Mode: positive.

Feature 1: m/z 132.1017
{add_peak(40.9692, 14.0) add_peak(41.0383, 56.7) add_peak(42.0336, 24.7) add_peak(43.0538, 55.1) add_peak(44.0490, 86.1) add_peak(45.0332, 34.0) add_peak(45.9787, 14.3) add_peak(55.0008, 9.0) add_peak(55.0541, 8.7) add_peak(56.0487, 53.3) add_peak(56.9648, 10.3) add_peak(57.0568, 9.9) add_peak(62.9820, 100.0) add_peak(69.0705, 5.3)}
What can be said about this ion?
Mass differences fit C3H9NO2 to 41.0383. Peaks explained: 44.0490 C2H6N+, 41.0383 C3H5+. Tentatively Leucine, CC(C)CC(N)C(=O)O or a related isomer (C6H13NO2, [M+H]+). RT = 2.2 min.
Possible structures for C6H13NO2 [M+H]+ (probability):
- Leucine, CC(C)CC(N)C(=O)O 0.64
- Isoleucine, CCC(C)C(N)C(=O)O 0.05
- other 0.31

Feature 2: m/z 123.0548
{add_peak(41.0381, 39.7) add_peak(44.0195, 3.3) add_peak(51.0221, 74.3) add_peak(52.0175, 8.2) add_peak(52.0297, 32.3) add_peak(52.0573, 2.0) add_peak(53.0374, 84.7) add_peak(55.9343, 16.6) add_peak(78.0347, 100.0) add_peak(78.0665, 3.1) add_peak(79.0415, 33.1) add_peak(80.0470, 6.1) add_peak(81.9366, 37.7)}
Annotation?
Ion formula C6H7N2O+; adduct and structure open. This scan alone may not settle the call. RT = 2.2 min

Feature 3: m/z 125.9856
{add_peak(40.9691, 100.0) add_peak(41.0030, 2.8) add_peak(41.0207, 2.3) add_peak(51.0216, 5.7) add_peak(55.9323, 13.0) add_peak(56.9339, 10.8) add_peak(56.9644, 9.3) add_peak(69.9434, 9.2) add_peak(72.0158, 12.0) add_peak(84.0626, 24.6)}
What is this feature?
Likely inorganic or metal-containing ion. RT = 2.2 min

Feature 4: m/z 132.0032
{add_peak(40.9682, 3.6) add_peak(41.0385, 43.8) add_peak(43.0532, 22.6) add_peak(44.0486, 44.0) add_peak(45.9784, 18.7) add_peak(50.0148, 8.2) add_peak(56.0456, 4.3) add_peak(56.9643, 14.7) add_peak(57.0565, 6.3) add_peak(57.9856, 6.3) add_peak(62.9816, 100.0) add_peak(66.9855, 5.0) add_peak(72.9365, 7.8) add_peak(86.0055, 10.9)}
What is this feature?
Likely salt cluster ion: C3H4NO2Na2+. This scan alone may not settle the call. RT = 2.2 min

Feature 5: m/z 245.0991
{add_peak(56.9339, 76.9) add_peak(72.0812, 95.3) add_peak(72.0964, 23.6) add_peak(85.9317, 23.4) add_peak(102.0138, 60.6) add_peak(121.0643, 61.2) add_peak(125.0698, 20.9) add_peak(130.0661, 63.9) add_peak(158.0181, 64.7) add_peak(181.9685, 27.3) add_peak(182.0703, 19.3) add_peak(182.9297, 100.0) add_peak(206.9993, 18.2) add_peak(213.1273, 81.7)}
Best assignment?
Small ions: 121.0643 C8H9O+. RT = 2.2 min

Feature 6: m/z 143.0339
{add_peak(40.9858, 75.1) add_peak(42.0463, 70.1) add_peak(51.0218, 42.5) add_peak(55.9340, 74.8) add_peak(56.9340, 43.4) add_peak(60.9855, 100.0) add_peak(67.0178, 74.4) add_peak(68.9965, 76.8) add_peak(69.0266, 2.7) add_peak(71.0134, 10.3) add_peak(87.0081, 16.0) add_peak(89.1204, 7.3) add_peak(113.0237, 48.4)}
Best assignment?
Mass differences fit CH2O to 113.0237. C6H7O4+; most likely C6H6O4 as [M+H]+. No structure assigned. RT = 2.2 min.
Possible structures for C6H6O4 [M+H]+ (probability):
- 5-Hydroxymaltol, Cc1occ(O)c(=O)c1O 0.32
- O=c1cc(O)oc(CO)c1 0.21
- O=c1cc(O)cc(CO)o1 0.03
- other 0.44

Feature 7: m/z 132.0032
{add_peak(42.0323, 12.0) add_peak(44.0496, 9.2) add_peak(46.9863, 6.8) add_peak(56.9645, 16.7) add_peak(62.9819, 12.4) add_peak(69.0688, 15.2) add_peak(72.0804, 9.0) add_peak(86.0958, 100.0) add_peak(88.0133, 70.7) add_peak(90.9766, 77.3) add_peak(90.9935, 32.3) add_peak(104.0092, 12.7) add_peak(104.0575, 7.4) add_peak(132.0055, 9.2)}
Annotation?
Likely salt cluster ion: C3H4NO2Na2+. This scan alone may not settle the call. RT = 2.2 min

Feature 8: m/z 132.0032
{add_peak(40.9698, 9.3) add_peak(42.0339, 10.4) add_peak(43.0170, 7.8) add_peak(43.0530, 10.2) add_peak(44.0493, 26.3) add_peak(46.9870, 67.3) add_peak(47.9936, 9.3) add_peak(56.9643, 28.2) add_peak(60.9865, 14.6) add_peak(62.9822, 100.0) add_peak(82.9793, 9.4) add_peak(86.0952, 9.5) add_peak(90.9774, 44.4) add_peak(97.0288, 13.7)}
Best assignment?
Likely salt cluster ion: C3H4NO2Na2+. RT = 2.2 min

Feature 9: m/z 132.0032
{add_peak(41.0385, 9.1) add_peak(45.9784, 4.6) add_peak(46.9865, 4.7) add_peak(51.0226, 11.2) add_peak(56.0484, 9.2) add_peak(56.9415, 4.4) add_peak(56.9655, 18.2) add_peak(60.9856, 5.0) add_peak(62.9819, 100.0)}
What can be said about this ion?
Likely inorganic or metal-containing ion. RT = 2.2 min

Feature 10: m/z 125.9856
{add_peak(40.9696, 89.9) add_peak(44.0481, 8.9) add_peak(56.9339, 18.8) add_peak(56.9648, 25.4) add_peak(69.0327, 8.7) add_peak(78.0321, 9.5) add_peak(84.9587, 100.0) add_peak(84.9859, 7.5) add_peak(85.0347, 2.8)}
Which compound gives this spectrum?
Likely inorganic or metal-containing ion. RT = 2.3 min

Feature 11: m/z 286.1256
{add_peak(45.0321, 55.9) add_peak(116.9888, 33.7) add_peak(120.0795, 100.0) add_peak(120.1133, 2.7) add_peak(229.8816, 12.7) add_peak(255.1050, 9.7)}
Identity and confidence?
Ion formula C11H21NNaO6+; adduct and structure open. Another ion of the same compound would help confirm this. RT = 2.3 min

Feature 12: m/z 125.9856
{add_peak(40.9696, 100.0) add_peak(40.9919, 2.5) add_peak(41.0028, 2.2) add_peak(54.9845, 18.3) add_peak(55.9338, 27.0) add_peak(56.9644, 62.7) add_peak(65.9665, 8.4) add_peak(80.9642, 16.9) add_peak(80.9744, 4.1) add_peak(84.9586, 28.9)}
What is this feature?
Likely inorganic or metal-containing ion. RT = 2.3 min

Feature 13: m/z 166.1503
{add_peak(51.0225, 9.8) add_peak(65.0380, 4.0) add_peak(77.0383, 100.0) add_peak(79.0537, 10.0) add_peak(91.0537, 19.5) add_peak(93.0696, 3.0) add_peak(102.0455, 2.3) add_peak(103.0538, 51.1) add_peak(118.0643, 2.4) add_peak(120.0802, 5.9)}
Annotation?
Unknown. RT = 2.3 min

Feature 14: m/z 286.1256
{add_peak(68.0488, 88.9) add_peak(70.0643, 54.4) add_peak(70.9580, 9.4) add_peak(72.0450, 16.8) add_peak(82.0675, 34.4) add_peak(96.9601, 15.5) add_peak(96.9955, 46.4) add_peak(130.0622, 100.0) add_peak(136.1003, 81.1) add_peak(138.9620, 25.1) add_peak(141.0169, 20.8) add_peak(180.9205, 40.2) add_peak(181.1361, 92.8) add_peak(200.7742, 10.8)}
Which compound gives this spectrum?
Ion formula C11H21NNaO6+; adduct and structure open. Another ion of the same compound would help confirm this. Much of the strong signal is not assigned to this ion. RT = 2.3 min

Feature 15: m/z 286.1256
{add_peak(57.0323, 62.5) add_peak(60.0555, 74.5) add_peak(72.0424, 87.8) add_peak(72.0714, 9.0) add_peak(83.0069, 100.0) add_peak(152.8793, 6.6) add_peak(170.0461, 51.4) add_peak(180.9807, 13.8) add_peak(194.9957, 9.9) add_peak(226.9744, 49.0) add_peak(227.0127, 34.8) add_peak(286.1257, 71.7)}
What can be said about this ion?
Ion formula C11H21NNaO6+; adduct and structure open. Another ion of the same compound would help confirm this. RT = 2.4 min

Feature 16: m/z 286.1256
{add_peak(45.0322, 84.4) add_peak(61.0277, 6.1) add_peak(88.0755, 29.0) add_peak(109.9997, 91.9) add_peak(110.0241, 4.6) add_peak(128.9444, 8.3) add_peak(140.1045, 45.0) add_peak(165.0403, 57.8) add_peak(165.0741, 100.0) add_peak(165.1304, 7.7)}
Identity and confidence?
Ion formula C11H21NNaO6+; adduct and structure open. Another ion of the same compound would help confirm this. RT = 2.4 min

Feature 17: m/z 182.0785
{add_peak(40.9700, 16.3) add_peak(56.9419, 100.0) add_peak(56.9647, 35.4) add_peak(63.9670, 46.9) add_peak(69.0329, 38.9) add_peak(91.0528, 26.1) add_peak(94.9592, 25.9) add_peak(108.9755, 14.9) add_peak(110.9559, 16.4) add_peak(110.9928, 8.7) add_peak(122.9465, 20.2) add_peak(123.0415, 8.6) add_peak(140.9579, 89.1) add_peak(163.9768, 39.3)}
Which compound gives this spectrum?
Ion formula probably C7H13NNaO3+. This scan alone may not settle the call. Much of the strong signal is not assigned to this ion. RT = 2.4 min

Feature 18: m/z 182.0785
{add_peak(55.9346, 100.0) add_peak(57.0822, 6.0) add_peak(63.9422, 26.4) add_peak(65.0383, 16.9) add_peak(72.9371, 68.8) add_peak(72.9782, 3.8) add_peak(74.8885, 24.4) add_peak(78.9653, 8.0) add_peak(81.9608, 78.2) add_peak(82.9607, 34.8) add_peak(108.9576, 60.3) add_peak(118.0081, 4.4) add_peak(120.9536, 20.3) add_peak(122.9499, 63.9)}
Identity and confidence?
Ion formula probably C7H13NNaO3+. This scan alone may not settle the call. Much of the strong signal is not assigned to this ion. RT = 2.4 min

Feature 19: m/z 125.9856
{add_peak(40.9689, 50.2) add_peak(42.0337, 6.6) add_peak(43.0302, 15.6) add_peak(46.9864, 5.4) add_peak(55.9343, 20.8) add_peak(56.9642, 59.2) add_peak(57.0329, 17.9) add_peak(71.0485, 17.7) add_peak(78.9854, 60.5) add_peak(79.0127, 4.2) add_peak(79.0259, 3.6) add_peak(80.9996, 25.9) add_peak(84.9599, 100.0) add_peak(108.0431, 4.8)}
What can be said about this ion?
Likely inorganic or metal-containing ion. This scan alone may not settle the call. RT = 2.4 min

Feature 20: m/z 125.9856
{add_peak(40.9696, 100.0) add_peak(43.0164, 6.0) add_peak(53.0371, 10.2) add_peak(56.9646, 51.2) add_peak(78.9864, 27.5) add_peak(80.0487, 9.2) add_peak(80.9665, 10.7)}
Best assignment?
Likely inorganic or metal-containing ion. This scan alone may not settle the call. RT = 2.4 min

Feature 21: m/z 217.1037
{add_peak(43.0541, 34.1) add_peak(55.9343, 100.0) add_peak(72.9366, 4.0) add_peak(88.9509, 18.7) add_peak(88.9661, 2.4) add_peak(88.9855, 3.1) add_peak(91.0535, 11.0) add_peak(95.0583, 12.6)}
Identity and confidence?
Small ions: 91.0535 C7H7+, 43.0541 C3H7+. RT = 2.4 min

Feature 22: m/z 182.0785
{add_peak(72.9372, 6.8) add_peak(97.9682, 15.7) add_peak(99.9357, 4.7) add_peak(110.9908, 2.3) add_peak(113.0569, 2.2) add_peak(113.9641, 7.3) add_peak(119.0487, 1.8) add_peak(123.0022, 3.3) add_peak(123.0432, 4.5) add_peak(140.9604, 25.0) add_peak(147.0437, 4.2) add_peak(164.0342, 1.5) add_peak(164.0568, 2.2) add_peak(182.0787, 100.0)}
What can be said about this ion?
Ion formula probably C7H13NNaO3+. This scan alone may not settle the call. RT = 2.4 min

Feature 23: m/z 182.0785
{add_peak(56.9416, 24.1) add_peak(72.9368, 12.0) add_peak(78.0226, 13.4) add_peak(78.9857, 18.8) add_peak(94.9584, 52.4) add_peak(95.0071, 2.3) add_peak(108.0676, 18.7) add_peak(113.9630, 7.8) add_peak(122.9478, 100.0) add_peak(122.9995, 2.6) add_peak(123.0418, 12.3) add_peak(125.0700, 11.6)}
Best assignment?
Ion formula probably C7H13NNaO3+. This scan alone may not settle the call. Much of the strong signal is not assigned to this ion. RT = 2.4 min

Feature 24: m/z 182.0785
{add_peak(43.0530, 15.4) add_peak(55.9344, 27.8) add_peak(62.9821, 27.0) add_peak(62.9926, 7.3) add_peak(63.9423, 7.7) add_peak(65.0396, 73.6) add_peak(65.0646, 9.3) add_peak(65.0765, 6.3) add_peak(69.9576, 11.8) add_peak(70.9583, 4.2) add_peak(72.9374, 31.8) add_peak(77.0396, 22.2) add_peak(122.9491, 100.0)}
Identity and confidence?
Ion formula probably C7H13NNaO3+. This scan alone may not settle the call. Much of the strong signal is not assigned to this ion. RT = 2.4 min

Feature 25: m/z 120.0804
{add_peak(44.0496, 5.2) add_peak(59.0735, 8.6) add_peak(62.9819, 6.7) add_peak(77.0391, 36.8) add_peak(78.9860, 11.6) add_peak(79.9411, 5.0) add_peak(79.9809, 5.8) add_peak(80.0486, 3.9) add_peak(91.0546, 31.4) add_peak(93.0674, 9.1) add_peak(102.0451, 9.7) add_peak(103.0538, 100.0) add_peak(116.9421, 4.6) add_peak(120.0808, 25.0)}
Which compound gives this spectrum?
Mass differences fit NH3 to 103.0538. Ion formula C8H10N+; adduct and structure open. This scan alone may not settle the call. RT = 2.4 min

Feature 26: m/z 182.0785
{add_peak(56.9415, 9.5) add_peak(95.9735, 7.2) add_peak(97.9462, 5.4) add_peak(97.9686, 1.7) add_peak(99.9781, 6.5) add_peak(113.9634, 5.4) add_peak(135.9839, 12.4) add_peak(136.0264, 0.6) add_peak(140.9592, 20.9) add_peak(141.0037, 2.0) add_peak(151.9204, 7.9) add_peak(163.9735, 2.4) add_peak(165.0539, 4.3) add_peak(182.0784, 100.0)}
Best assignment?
Ion formula probably C7H13NNaO3+. This scan alone may not settle the call. RT = 2.4 min

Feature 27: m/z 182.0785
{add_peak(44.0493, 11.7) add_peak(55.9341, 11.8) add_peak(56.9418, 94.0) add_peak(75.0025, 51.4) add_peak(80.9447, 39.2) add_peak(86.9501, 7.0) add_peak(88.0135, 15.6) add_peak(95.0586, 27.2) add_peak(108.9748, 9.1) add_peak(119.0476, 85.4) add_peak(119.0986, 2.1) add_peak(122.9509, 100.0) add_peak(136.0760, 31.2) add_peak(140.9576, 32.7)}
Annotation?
Ion formula probably C7H13NNaO3+. This scan alone may not settle the call. Much of the strong signal is not assigned to this ion. RT = 2.4 min

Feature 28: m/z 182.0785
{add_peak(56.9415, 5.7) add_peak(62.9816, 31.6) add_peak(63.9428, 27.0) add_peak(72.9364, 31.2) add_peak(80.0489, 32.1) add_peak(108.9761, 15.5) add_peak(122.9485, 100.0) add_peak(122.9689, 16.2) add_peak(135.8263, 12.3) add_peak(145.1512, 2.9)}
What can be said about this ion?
Ion formula probably C7H13NNaO3+. This scan alone may not settle the call. Much of the strong signal is not assigned to this ion. RT = 2.4 min

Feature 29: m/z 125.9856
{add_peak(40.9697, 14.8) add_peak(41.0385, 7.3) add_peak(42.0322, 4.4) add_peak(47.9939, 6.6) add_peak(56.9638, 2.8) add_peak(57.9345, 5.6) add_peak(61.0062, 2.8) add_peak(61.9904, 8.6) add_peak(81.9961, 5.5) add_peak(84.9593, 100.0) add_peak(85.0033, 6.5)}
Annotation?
Likely inorganic or metal-containing ion. RT = 2.4 min

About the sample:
Sample origin: Aspergillus section Flavi
Instrument: Agilent Quadrupole Time-of-Flight LC/MS
Time: 7 days
Extract: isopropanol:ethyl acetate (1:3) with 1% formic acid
Medium: Czapek yeast agar (CYA)
Material: agar culture plugs
Title: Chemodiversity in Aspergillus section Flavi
